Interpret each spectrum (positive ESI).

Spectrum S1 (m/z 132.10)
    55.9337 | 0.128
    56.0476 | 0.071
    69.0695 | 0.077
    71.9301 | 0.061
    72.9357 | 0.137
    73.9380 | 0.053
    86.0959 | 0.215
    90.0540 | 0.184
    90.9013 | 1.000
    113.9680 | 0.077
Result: By mass alone: 86.0959 C5H12N+, 69.0695 C5H9+. No formula scored well. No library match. The spectrum may be mixed. tR 1.9 min.

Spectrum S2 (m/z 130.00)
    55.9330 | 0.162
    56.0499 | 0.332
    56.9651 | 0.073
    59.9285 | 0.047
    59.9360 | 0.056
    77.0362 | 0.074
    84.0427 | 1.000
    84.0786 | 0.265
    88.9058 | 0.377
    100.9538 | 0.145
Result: Likely inorganic or metal-containing ion. A better scan would help confirm this. tR 1.9 min.

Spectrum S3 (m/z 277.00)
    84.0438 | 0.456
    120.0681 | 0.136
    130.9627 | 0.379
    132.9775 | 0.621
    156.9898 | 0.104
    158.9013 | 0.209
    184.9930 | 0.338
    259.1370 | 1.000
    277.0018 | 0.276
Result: Likely inorganic or metal-containing ion. A better scan would help confirm this. tR 1.9 min.

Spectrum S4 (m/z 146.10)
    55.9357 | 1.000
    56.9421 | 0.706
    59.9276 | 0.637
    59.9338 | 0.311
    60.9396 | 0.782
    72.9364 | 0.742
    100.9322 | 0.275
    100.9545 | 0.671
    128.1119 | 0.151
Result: Likely inorganic or metal-containing ion. tR 1.9 min.

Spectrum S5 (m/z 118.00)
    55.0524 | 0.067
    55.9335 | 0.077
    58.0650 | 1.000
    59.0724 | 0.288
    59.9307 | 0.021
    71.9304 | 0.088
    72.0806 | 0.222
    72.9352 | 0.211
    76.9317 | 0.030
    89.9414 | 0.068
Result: Likely inorganic or metal-containing ion. A better scan would help confirm this. tR 1.9 min.

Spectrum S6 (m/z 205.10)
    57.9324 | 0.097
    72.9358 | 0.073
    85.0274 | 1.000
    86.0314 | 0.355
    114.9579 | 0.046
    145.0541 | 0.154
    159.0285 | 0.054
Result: Likely inorganic or metal-containing ion. A better scan would help confirm this. tR 1.9 min.

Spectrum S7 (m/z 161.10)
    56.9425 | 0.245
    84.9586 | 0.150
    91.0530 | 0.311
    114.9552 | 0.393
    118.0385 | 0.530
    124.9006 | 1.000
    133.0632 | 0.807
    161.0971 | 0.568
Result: Likely inorganic or metal-containing ion. A better scan would help confirm this. tR 1.9 min.

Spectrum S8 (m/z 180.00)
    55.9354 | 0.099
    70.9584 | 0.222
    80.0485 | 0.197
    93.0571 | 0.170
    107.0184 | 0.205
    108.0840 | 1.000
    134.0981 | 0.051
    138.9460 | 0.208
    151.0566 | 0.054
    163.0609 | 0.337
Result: Likely inorganic or metal-containing ion. A better scan would help confirm this. tR 1.9 min.

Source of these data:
Organism: Mus musculus
Mass spectrometer: ABI Sciex 5600 TripleTOF
Run details: genotype: wild type; treatment: none (chow diet); material: serum
Title: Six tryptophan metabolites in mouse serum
